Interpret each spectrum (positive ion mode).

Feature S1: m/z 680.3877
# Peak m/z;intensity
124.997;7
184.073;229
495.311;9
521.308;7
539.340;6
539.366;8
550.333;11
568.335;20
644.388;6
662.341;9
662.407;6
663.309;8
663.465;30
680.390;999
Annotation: Formula candidates: C36H59NO9P+ (69% of fragment height). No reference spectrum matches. Retention time: 1.2 min.

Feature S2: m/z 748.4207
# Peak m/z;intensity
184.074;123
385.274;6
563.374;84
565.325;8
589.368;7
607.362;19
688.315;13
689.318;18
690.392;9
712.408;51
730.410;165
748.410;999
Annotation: Precursor loses H2O to 730.410. Formula candidates: C33H67NO15P+ (88% of fragment height); C38H63NNaO12+ (88% of fragment height). Top candidate: [M+H]+ of C33H66NO15P. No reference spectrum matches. Retention time: 1.3 min.

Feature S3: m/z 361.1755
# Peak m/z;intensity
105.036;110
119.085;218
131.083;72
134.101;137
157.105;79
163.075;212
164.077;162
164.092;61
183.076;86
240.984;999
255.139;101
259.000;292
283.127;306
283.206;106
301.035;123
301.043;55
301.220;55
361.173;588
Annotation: Best ion formula, uncertain: C19H25N2O5+. The call may need more than this one scan. Retention time: 1.4 min.

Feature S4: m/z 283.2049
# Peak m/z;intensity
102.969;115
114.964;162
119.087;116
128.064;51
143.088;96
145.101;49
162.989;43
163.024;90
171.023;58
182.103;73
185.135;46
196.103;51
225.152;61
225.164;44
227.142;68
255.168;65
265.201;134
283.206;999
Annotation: Precursor loses C4H8 to 227.142. Fragments: 227.142 C16H19O+, 225.164 C17H21+, 145.101 C11H13+, 119.087 C9H11+. Best ion formula, uncertain: C20H27O+. Retention time: 1.5 min.

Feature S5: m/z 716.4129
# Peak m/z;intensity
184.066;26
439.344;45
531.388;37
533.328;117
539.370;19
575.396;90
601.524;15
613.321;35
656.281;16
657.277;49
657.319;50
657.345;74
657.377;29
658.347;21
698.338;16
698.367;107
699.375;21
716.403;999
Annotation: Precursor loses C3H9N to 657.345, C2H8NO4P to 575.396. No confident formula. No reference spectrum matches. Retention time: 1.5 min.

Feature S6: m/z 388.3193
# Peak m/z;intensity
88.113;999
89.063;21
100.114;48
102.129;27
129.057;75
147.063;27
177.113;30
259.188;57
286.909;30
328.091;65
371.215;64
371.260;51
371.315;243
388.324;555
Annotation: Best ion formula, uncertain: C25H42NO2+. This scan alone may not settle the call. (p = 0.78). Retention time: 1.5 min.

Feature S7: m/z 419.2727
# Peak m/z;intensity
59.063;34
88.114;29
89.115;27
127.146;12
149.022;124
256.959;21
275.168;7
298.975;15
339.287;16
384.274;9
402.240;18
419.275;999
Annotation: Best ion formula, uncertain: C23H40NaO5+. Another ion of the same compound would help confirm this. Retention time: 1.6 min.

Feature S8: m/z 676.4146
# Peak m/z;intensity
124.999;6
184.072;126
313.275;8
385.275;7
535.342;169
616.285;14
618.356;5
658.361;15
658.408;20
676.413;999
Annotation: Precursor loses H2O to 658.408. Formula candidates: C34H63NO10P+ (84% of fragment height). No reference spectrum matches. Retention time: 1.6 min.

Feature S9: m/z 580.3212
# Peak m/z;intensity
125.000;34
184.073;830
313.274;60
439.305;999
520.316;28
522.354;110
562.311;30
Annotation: Precursor loses C2H8NO4P to 439.305. Best ion formula, uncertain: C27H51NO10P+. (p = 0.89). Retention time: 1.8 min.

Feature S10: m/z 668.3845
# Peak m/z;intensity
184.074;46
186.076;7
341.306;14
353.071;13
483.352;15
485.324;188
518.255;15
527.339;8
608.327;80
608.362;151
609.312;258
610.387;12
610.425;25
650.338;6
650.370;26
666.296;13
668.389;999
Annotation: Precursor loses C3H9N to 609.312, C2H4O2 to 608.362. No confident formula. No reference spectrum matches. Retention time: 1.8 min.

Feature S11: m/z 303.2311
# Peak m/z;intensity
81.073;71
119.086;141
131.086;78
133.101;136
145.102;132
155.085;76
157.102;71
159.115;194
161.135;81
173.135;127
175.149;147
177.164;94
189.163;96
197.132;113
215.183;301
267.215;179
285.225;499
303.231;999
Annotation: Fragment formulas: 175.149 C13H19+, 133.101 C10H13+, 119.086 C9H11+. Ion formula C20H31O2+; adduct and structure open. Retention time: 2.0 min.

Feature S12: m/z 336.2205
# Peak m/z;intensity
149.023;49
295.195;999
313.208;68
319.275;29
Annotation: Formula candidates: C16H34NO4S+ (59% of fragment height). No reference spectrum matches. Retention time: 2.3 min.

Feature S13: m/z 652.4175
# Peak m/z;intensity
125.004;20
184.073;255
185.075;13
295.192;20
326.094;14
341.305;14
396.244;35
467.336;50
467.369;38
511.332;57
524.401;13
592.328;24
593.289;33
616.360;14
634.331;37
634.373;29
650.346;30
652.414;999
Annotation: Assigned ions: 467.336 C27H47O6+, 341.305 C21H41O3+, 295.192 C17H27O4+, 184.073 C5H15NO4P+. Best ion formula, uncertain: C32H63NO10P+. Likely class: Glycerophospholipids. (p = 0.62). Retention time: 2.3 min.

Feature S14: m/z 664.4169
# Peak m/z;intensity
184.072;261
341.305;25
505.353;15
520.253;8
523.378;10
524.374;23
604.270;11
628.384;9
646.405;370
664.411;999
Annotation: Precursor loses H2O to 646.405. Formula candidates: C33H63NO10P+ (83% of fragment height). Top candidate: [M+H]+ of C33H62NO10P. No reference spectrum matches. Retention time: 2.3 min.

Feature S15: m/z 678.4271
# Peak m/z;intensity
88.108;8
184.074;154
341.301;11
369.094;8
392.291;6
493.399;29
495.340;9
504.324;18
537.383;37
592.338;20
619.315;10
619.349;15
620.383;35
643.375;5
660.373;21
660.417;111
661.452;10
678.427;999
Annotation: Precursor loses H2O to 660.417. Formula candidates: C43H56N3O4+ (75% of fragment height). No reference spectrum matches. Retention time: 2.3 min.

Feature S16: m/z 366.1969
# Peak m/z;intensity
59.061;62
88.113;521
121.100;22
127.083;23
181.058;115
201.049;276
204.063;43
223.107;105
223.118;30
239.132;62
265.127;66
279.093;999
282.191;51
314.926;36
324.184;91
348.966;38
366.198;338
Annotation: Small ions: 88.113 C5H14N+, 59.061 C2H7N2+. No confident formula. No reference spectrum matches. Retention time: 2.4 min.

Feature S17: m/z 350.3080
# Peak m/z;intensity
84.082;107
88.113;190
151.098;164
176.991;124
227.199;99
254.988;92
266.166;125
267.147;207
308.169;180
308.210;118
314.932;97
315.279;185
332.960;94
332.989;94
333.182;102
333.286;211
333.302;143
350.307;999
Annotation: Small ions: 88.113 C5H14N+. No confident formula. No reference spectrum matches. Retention time: 2.5 min.

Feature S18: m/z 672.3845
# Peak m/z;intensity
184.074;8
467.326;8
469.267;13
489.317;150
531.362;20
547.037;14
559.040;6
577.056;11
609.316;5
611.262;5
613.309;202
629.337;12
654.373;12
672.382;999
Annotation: Assigned ions: 654.373 C32H58NNaO9P+, 613.309 C29H51NaO10P+. Best ion formula, uncertain: C32H60NNaO10P+. Likely class: Glycerophospholipids. (p = 0.69). Retention time: 2.5 min.

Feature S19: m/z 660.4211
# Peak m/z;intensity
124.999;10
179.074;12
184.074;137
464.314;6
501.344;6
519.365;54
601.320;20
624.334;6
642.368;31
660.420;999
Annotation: Likely the lipid PS O-28:3 (C34H62NO9P, [M+H]+). (p = 0.81). Retention time: 2.5 min.

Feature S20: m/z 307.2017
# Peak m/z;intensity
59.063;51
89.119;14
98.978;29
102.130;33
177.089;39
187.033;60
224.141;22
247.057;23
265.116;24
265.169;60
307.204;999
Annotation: Ion formula C20H28NaO+; adduct and structure open. Another ion of the same compound would help confirm this. Retention time: 2.6 min.

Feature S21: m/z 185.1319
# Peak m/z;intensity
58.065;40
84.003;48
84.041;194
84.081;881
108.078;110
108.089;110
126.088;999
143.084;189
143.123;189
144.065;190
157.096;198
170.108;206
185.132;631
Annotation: No confident formula. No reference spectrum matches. Retention time: 2.7 min.

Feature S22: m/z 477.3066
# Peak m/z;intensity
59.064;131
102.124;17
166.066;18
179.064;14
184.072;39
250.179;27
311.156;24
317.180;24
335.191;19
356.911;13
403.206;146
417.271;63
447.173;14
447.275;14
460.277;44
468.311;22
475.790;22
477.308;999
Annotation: Small ions: 166.066 C12H8N+. No confident formula. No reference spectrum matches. Retention time: 2.8 min.

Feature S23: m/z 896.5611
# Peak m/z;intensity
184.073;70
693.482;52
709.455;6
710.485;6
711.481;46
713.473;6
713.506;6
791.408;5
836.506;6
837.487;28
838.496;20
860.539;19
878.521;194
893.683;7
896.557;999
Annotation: Precursor loses 2 H2O to 860.539, C3H9N to 837.487, C8H13NO5 to 693.482. No confident formula. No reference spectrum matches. Retention time: 2.8 min.

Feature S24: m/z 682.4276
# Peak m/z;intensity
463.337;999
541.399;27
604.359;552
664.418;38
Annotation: Formula candidates: C38H61NNaO8+ (95% of fragment height). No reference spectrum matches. Retention time: 3.0 min.

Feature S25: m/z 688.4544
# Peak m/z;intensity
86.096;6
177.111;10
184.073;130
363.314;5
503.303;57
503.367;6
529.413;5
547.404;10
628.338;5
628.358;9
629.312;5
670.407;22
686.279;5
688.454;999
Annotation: Tentatively the lipid PS O-30:3 (C36H66NO9P, [M+H]+). (p = 0.66). Retention time: 3.0 min.

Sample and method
Organism: Mus musculus
Study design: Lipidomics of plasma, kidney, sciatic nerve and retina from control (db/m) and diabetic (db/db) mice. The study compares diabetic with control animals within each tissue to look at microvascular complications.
Health: diabetic
Material: retina
Enos background: +/+
Genotype: db/db
Project: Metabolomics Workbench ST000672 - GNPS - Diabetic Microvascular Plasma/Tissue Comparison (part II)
